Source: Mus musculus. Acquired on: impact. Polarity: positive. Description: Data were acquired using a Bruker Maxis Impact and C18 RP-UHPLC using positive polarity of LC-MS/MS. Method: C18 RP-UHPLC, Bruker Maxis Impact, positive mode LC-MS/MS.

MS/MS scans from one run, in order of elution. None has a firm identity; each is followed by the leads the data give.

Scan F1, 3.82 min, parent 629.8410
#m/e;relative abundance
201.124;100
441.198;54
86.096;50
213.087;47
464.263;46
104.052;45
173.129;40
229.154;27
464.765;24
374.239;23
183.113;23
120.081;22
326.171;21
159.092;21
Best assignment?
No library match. Formula: undetermined. Small ions: 159.092 C10H11N2+, 86.096 C5H12N+. Possible markers: 159.092 (tryptophan immonium), 86.096 (leucine or isoleucine immonium).

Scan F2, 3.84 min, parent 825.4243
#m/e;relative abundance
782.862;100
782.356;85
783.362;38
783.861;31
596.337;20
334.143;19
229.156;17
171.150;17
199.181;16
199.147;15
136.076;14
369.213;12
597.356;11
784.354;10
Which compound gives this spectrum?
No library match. Formula: undetermined. Small ions: 136.076 C8H10NO+.

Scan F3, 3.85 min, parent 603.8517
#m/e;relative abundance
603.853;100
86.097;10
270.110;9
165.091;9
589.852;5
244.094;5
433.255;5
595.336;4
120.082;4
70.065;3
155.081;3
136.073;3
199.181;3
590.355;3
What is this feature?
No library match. Formula: undetermined. Small ions: 165.091 C10H13O2+, 86.097 C5H12N+, 70.065 C4H8N+. Possible markers: 86.097 (leucine or isoleucine immonium), 70.065 (proline immonium).

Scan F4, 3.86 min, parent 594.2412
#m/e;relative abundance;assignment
478.262;100;C22H40NO10+
335.237;91;C24H31O+
460.252;71;
479.266;31;
336.241;24;
461.256;24;
208.063;23;C7H14NO4S+
353.248;23;C24H33O2+
126.023;20;C2H8NO3S+
227.144;16;
317.225;13;C24H29+
480.265;11;
253.157;10;C18H21O+
229.157;7;
What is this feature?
Ion C26H44NO10S2+, likely [M+H]+ of C26H43NO10S2; structure open. Likely class: Steroids and steroid derivatives. (p = 0.86).
Possible structures for C26H43NO10S2 [M+H]+ (probability): CC(CCC(=O)NCCS(=O)(=O)O)C1CCC2C3C(=O)CC4CC(OS(=O)(=O)O)CCC4(C)C3CC(O)C12C (in silico): 4%; CC(CCC(=O)NCCS(=O)(=O)O)C1CCC2C3C(OS(=O)(=O)O)CC4CC(=O)CCC4(C)C3CC(O)C12C (in silico): 3%; CC(CCC(=O)NCCS(=O)(=O)O)C1CCC2C3C(O)CC4CC(=O)CCC4(C)C3CC(OS(=O)(=O)O)C12C (in silico): 3%; none of these: 90%

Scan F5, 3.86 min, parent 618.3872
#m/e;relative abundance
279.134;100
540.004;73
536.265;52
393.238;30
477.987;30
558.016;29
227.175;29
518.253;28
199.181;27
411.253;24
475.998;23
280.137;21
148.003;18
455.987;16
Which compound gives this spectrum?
Ion C32H52N5O7+, likely [M+H]+ of C32H51N5O7; structure open. Much of the strong signal is not assigned to this ion.

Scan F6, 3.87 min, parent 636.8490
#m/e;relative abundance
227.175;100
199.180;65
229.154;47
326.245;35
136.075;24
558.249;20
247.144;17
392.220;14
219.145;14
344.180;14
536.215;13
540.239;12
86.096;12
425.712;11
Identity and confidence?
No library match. Formula: undetermined. Small ions: 86.096 C5H12N+.

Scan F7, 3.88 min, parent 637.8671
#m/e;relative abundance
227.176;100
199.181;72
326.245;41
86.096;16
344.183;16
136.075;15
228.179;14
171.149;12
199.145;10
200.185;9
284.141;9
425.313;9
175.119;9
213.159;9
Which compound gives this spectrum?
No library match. Formula: undetermined. Small ions: 171.149 C9H19N2O+, 136.075 C8H10NO+, 86.096 C5H12N+. Possible markers: 86.096 (leucine or isoleucine immonium).

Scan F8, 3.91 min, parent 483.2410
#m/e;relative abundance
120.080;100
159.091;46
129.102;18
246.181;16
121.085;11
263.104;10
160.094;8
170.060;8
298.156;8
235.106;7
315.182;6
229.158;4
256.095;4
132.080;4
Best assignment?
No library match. Formula: undetermined. Small ions: 159.091 C10H11N2+. Possible markers: 159.091 (tryptophan immonium).

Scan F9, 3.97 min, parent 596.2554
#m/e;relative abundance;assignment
462.268;100;
337.253;45;C24H33O+
463.272;30;
554.246;20;C24H44NO9S2+ loss of C2H2O
338.257;14;
319.243;14;C21H35S+
126.022;13;C2H8NO3S+
208.065;12;
227.143;12;C16H19O+
464.269;9;C22H42NO7S+
480.277;8;C22H42NO10+
227.178;6;
199.148;6;C15H19+
209.133;5;C16H17+
Identity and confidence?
Tentatively 3-Sulfocholyltaurine, CC(CCC(=O)NCCS(=O)(=O)O)C1CCC2C3C(O)CC4CC(OS(=O)(=O)O)CCC4(C)C3CC(O)C12C or a related isomer (C26H45NO10S2, [M+H]+). Likely class: Steroids and steroid derivatives. (p = 0.52).
Possible structures for C26H45NO10S2 [M+H]+ (probability): 3-Sulfocholyltaurine, CC(CCC(=O)NCCS(=O)(=O)O)C1CCC2C3C(O)CC4CC(OS(=O)(=O)O)CCC4(C)C3CC(O)C12C: 40%; CC(CCC(=O)NCCS(=O)(=O)O)C1CCC2C3C(OS(=O)(=O)O)CC4CC(O)CCC4(C)C3CC(O)C12C: 13%; CC(CCC(=O)NCCS(=O)(=O)O)C1CCC2C3C(OS(=O)(=O)O)C(O)C4CC(O)CCC4(C)C3CCC12C: 6%; none of these: 41%

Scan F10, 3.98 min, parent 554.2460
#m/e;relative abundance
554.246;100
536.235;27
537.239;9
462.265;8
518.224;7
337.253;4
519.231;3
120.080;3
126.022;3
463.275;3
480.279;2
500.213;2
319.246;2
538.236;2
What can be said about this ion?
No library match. Formula: undetermined. Precursor loses H2O to 536.235, 2 H2O to 518.224.

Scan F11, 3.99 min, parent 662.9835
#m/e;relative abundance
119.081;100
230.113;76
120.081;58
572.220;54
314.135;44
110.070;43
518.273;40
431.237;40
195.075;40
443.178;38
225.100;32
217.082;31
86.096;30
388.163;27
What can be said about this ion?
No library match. Formula: undetermined. Small ions: 119.081 C4H11N2O2+, 110.070 C5H8N3+, 86.096 C5H12N+. Possible markers: 110.070 (histidine immonium), 86.096 (leucine or isoleucine immonium).

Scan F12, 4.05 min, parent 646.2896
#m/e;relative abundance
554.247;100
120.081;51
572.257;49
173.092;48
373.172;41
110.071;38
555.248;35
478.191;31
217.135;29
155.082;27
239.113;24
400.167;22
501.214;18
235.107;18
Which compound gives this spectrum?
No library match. Formula: undetermined.

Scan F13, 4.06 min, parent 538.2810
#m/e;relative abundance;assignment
148.003;100;
502.261;25;
520.271;16;C26H43NNaO6S+ loss of H2O
413.266;11;C24H38NaO4+
538.279;11;C26H45NNaO7S+ precursor
536.234;8;
484.252;8;
395.257;8;C21H40NaO3S+
518.223;7;
503.260;6;
521.272;4;
149.999;4;
522.264;3;
149.011;3;
Annotation?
Ion C26H45NNaO7S+, likely [M+Na]+ of C26H45NO7S; structure open. Likely class: Steroids and steroid derivatives. (p = 0.98).
Possible structures for C26H45NO7S [M+Na]+ (probability): taurohyocholic acid, CC(CCC(=O)NCCS(=O)(=O)O)C1CCC2C3C(O)C(O)C4CC(O)CCC4(C)C3CCC12C: 30%; CC(CCC(=O)NCCS(=O)(=O)O)C1CCC2C3C(O)CC4CC(O)CCC4(C)C3C(O)CC12C: 4%; CC(CCC(=O)NCCS(=O)(=O)O)C1CCC2C3CC(O)C4CC(O)CCC4(C)C3CC(O)C12C: 4%; none of these: 62%

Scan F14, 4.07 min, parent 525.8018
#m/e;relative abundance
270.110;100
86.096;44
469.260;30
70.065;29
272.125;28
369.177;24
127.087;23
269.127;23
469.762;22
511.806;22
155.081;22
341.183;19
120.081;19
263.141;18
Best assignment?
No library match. Formula: undetermined. Small ions: 155.081 C7H11N2O2+, 127.087 C6H11N2O+, 86.096 C5H12N+, 70.065 C4H8N+. Possible markers: 86.096 (leucine or isoleucine immonium), 70.065 (proline immonium).

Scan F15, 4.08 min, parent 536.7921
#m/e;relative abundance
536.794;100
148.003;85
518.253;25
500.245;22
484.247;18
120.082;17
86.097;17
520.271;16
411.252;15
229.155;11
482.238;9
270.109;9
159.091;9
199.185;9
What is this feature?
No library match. Formula: undetermined. Small ions: 159.091 C10H11N2+.

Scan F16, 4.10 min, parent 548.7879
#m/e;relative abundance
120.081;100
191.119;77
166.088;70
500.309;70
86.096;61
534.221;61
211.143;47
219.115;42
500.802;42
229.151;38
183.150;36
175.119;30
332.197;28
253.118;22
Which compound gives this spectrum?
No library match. Formula: undetermined. Small ions: 86.096 C5H12N+. Possible markers: 86.096 (leucine or isoleucine immonium).

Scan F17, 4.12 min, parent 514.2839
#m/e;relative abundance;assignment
335.238;100;
353.248;69;C24H33O2+
126.021;45;C2H8NO3S+
478.263;45;C26H40NO5S+ loss of 2 H2O
227.144;33;
460.253;33;C26H38NO4S+ loss of 3 H2O
336.240;31;
317.227;29;C24H29+
208.064;20;C7H14NO4S+
354.251;18;
479.265;17;
307.243;15;C23H31+
371.258;14;C24H35O3+
199.149;14;C15H19+
Annotation?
[M+H]+ of C26H43NO7S; best candidate, uncertain: 7-oxo-taurodeoxycholate, CC(CCC(=O)NCCS(=O)(=O)O)C1CCC2C3C(=O)CC4CC(O)CCC4(C)C3CC(O)C12C. Likely class: Steroids and steroid derivatives. (p = 0.70).
Possible structures for C26H43NO7S [M+H]+ (probability): 7-oxo-taurodeoxycholate, CC(CCC(=O)NCCS(=O)(=O)O)C1CCC2C3C(=O)CC4CC(O)CCC4(C)C3CC(O)C12C: 70%; none of these: 30%

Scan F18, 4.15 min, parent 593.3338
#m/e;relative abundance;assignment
343.166;100;C19H23N2O4+
344.173;89;C19H24N2O4+•
593.333;28;C33H45N4O6+ precursor
345.177;20;
468.250;15;
469.255;14;
591.319;13;
466.236;5;C31H32NO3+
470.262;4;
467.238;3;
570.243;2;
346.179;2;
462.269;2;
271.143;1;
What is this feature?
Ion C33H45N4O6+, likely [M+H]+ of C33H44N4O6; structure open. Likely class: Tetrapyrroles and derivatives. (p = 0.88).
Possible structures for C33H44N4O6 [M+H]+ (probability): CCC1=C(C)C(=O)NC1CC1=NC(=Cc2[nH]c(CC3NC(=O)C(CC)C3C)c(C)c2CCC(=O)O)C(CCC(=O)O)=C1C (in silico): 12%; CCC=C(C)C(Cc1[nH]c(C=C2N=C(CC3NC(=O)C(C)=C3CC)C(C)=C2CCC(=O)O)c(CCC(=O)O)c1C)NC=O: 4%; none of these: 84%

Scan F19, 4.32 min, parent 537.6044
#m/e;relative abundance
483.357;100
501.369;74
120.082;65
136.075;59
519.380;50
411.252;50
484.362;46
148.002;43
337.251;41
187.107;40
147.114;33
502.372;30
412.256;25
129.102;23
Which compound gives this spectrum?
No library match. Formula: undetermined.

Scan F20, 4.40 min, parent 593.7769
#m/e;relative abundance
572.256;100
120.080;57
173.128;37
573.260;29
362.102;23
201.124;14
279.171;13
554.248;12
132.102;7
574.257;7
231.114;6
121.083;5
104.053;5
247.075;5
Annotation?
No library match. Formula: undetermined. Small ions: 132.102 C6H14NO2+.

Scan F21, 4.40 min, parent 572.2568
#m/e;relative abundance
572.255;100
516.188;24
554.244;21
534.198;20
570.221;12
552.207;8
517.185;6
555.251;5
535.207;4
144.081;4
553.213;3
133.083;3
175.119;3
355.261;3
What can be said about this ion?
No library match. Formula: undetermined. Precursor loses H2O to 554.244. Small ions: 144.081 C10H10N+.

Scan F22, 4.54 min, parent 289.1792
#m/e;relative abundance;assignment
191.106;100;C12H15O2+ loss of C6H10O
151.075;82;C9H11O2+
177.089;27;
203.107;24;C13H15O2+ loss of C5H10O
176.083;23;C11H12O2+•
135.081;15;C9H11O+
163.113;14;
215.105;14;
205.122;13;C13H17O2+ loss of C5H8O
189.089;13;
175.076;12;
145.101;11;C11H13+
173.096;10;C12H13O+
192.109;10;
Identity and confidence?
Ion C18H25O3+, likely [M+H]+ of C18H24O3; structure open. (p = 0.86)

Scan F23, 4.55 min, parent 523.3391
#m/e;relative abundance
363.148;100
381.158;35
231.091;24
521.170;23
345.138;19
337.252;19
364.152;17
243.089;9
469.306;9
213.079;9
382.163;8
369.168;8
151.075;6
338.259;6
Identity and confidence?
Composition C28H47N2O7+; not identified further. This scan alone may not settle the call. Much of the strong signal is not assigned to this ion.

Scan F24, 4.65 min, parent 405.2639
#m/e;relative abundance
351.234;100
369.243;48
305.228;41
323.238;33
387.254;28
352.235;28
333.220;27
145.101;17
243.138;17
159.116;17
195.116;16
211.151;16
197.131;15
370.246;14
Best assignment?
Composition C24H37O5+; not identified further. This scan alone may not settle the call.

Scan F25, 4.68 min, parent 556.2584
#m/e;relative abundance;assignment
230.158;100;C12H24NOS+
151.075;97;C9H11O2+
380.225;44;C21H34NO3S+
191.106;40;C12H15O2+
242.157;19;C13H24NOS+
139.113;18;
271.169;18;C18H23O2+
231.162;16;
457.332;16;
381.229;15;
327.108;15;C12H23O8S+
152.079;11;
289.181;10;C15H29O3S+
197.081;8;C10H13O4+
What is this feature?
Ion C27H42NO9S+, likely [M+H]+ of C27H41NO9S; structure open. (p = 0.88).
Possible structures for C27H41NO9S [M+H]+ (probability): CSCCNC(=O)C(C)CCCC1(C)CCc2cc(OC3OC(C(=O)O)C(O)C(O)C3O)c(C)c(C)c2O1 (in silico): 17%; none of these: 83%

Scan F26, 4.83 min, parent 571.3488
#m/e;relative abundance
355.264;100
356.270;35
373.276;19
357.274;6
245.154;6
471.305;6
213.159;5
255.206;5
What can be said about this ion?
Composition C30H51O10+; not identified further. Much of the strong signal is not assigned to this ion.

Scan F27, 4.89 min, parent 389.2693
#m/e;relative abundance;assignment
353.248;100;C24H33O2+ loss of 2 H2O
335.237;79;C24H31O+ loss of 3 H2O
317.227;30;C24H29+ loss of H8O4
371.259;28;C24H35O3+ loss of H2O
245.154;26;C16H21O2+
197.132;26;C15H17+
227.143;24;C16H19O+
157.101;23;C12H13+
354.252;22;
133.101;22;C10H13+
145.100;22;C11H13+
209.133;20;C16H17+
211.148;19;C16H19+
143.085;19;C11H11+
Annotation?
[M+H-H2O]+ of C24H38O5, probably 7-Ketodeoxycholic acid, CC(CCC(=O)O)C1CCC2C3C(=O)CC4CC(O)CCC4(C)C3CC(O)C12C. Likely class: Steroids and steroid derivatives. (p = 0.74).
Possible structures (probability): 7-Ketodeoxycholic acid, CC(CCC(=O)O)C1CCC2C3C(=O)CC4CC(O)CCC4(C)C3CC(O)C12C as [M+H-H2O]+: 74%; 9(11),(5beta)-Cholenic acid-3alpha-ol-12-one, CC(CCC(=O)O)C1CCC2C3CCC4CC(O)CCC4(C)C3=CC(=O)C12C as [M+H]+: 4%; none of these: 22%

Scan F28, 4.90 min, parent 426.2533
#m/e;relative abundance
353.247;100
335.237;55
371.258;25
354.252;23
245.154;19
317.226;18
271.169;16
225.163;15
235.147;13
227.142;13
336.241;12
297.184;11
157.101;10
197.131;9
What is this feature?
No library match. Formula: undetermined. Small ions: 157.101 C12H13+.

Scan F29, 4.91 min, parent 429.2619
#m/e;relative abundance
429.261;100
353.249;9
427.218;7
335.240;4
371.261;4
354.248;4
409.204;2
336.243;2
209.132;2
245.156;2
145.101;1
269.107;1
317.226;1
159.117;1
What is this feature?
Composition C24H38NaO5+; not identified further. This scan alone may not settle the call.
